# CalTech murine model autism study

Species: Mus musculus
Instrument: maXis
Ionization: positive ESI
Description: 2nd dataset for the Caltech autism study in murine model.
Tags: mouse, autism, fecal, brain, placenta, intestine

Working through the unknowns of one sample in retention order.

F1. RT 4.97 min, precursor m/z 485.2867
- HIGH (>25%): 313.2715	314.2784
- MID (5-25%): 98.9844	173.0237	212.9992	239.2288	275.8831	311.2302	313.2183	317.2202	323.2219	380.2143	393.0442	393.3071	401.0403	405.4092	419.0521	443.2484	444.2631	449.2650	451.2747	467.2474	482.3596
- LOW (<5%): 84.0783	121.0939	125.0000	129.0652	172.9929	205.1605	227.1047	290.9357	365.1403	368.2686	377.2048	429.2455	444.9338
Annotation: Likely the lipid LPG 16:0 (C22H45O9P, [M+H]+).
Peak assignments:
449.2650 C22H42O7P+ (loss of 2 H2O)
323.2219 C19H31O4+
317.2202 C17H34O3P+
313.2715 C19H37O3+
125.0000 C2H6O4P+
98.9844 H4O4P+

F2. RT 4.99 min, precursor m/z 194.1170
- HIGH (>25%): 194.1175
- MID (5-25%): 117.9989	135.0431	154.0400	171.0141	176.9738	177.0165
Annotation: Ion formula probably C11H16NO2+.

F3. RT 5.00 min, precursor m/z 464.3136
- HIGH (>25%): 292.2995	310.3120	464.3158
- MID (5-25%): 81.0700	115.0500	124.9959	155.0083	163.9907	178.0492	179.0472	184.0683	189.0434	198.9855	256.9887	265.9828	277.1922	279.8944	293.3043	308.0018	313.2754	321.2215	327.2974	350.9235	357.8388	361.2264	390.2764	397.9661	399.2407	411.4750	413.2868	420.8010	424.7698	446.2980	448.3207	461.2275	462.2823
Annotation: The ion is C23H47NO6P+. This scan alone may not settle the call.

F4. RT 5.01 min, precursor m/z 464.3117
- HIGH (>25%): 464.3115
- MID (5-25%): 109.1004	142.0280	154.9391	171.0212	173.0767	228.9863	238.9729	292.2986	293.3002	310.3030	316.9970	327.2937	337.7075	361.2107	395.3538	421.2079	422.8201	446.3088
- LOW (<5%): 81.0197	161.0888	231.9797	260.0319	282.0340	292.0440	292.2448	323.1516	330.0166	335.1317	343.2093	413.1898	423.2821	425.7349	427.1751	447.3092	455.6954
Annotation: The ion is C23H47NO6P+. This scan alone may not settle the call.

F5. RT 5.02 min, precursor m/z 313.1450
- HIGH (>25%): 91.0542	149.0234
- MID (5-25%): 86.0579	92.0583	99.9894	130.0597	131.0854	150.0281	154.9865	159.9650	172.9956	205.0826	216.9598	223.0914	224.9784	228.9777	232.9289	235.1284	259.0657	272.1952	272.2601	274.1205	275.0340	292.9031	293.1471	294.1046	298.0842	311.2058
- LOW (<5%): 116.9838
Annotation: Tentatively Benzyl butyl phthalate, CCCCOC(=O)c1ccccc1C(=O)OCc1ccccc1 or a related isomer (C19H20O4, [M+H]+). Likely class: Benzene and substituted derivatives.
Candidates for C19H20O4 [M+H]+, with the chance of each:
58% Benzyl butyl phthalate, CCCCOC(=O)c1ccccc1C(=O)OCc1ccccc1
42% not listed
Peak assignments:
149.0234 C8H5O3+
131.0854 C10H11+
91.0542 C7H7+

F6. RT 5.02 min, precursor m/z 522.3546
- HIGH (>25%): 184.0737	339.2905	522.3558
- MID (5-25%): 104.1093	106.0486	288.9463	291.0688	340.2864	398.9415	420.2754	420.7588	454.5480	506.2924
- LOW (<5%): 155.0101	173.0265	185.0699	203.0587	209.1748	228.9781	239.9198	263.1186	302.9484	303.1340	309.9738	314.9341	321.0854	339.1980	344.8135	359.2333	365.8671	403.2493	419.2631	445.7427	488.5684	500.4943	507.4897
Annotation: Ion formula probably C26H53NO7P+.

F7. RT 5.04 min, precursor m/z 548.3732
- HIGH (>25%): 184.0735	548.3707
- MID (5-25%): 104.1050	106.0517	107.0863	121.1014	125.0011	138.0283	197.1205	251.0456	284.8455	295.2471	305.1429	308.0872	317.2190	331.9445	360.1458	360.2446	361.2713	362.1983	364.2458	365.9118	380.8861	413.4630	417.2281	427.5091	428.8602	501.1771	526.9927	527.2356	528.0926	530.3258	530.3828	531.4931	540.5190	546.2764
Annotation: Ion formula probably C28H55NO7P+. Likely class: Glycerophospholipids.
Peak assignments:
548.3707 C28H55NO7P+ precursor
308.0872 C11H19NO7P+
251.0456 C12H12O4P+
121.1014 C9H13+
107.0863 C8H11+

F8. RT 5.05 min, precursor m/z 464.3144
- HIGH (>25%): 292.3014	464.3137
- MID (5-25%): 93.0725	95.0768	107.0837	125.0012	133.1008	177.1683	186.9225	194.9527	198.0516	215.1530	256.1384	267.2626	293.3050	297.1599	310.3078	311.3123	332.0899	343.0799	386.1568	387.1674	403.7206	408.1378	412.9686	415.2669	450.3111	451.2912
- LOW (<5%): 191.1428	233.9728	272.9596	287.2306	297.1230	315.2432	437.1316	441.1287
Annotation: The ion is C23H47NO6P+. This scan alone may not settle the call.

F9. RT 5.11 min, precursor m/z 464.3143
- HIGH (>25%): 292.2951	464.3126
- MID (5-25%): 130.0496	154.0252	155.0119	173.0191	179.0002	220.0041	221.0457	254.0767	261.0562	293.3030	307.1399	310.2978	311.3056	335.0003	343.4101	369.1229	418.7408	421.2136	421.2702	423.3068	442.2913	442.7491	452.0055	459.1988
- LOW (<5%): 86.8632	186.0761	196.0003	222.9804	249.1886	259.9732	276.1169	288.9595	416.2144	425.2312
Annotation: The ion is C23H47NO6P+. This scan alone may not settle the call.

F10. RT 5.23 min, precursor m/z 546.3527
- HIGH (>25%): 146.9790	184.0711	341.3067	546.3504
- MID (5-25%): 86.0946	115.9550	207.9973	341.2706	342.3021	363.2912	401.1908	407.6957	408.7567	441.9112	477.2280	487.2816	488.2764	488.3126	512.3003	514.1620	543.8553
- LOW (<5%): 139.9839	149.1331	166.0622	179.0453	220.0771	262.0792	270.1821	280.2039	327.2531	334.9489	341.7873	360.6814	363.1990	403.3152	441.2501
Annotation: Tentatively the lipid LPC 18:0 or its isomer PC O-18:0 (C26H54NO7P, [M+Na]+).
Peak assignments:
546.3504 C26H54NNaO7P+ precursor
488.2764 C22H44NNaO7P+ (loss of C4H10)
487.2816 C23H45NaO7P+ (loss of C3H9N)
363.2912 C23H39O3+
327.2531 C19H35O4+
207.9973 C3H8NNaO6P+
149.1331 C11H17+
86.0946 C5H12N+

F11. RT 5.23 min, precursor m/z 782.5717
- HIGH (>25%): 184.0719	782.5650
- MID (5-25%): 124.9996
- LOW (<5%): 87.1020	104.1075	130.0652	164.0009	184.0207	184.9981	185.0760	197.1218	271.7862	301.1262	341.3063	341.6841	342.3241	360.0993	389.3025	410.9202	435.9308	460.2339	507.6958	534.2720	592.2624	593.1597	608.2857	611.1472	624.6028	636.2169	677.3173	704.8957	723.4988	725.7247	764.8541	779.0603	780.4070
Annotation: C44H81NO8P+; most likely C44H80NO8P as [M+H]+. No structure assigned. Likely class: Glycerophospholipids.
Peak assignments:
782.5650 C44H81NO8P+ precursor
723.4988 C41H72O8P+ (loss of C3H9N)
184.0719 C5H15NO4P+
124.9996 C2H6O4P+

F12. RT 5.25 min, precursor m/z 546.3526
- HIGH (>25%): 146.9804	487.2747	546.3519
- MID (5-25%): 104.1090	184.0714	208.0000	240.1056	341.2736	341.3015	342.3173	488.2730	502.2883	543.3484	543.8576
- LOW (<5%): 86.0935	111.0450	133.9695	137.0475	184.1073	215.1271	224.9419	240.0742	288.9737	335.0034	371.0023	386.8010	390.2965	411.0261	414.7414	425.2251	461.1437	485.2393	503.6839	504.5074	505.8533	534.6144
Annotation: Ion formula probably C26H54NNaO7P+. Likely class: Glycerophospholipids.
Peak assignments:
546.3519 C26H54NNaO7P+ precursor
502.2883 C23H46NNaO7P+ (loss of C3H8)
488.2730 C22H44NNaO7P+ (loss of C4H10)
487.2747 C23H45NaO7P+ (loss of C3H9N)
342.3173 C24H40N+
341.3015 C21H41O3+
215.1271 C11H19O4+
146.9804 C2H5NaO4P+
111.0450 C6H7O2+

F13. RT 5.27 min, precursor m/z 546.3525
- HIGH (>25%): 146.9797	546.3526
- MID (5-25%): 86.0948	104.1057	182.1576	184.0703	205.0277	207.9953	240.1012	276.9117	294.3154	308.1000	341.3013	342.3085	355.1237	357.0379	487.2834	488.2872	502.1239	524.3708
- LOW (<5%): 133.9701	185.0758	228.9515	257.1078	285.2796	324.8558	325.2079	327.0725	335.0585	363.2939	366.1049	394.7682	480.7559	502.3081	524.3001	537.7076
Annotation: The ion is C26H54NNaO7P+.

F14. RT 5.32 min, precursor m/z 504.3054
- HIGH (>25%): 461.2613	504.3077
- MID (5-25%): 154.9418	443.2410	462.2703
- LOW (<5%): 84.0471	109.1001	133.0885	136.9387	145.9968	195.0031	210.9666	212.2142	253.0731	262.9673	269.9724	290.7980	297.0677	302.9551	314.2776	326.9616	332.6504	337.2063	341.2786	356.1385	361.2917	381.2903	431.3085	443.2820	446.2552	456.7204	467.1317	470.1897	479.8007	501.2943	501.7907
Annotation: Tentatively the lipid LPE 18:0 (C23H48NO7P, [M+Na]+).
Peak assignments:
504.3077 C23H48NNaO7P+ precursor
461.2613 C21H43NaO7P+ (loss of C2H5N)
109.1001 C8H13+

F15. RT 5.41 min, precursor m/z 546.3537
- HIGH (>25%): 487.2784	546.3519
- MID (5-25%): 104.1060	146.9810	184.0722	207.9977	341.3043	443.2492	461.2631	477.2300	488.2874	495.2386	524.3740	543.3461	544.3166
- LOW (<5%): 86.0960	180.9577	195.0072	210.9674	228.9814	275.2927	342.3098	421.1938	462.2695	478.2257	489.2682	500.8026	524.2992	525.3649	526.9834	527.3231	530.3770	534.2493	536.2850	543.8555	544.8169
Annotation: Tentatively the lipid LPC 18:0 (C26H54NO7P, [M+Na]+).
Peak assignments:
546.3519 C26H54NNaO7P+ precursor
487.2784 C23H45NaO7P+ (loss of C3H9N)
461.2631 C21H43NaO7P+ (loss of C5H11N)
443.2492 C21H41NaO6P+
341.3043 C21H41O3+
207.9977 C3H8NNaO6P+
146.9810 C2H5NaO4P+
104.1060 C5H14NO+
86.0960 C5H12N+

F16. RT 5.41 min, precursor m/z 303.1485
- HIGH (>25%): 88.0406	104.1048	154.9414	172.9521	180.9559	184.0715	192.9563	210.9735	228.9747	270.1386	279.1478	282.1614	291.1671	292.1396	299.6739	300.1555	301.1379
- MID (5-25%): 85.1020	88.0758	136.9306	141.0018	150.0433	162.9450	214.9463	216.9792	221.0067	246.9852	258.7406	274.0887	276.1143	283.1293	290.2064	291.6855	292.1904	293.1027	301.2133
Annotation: Low-mass fragments fit 88.0758 C4H10NO+, 85.1020 C6H13+.
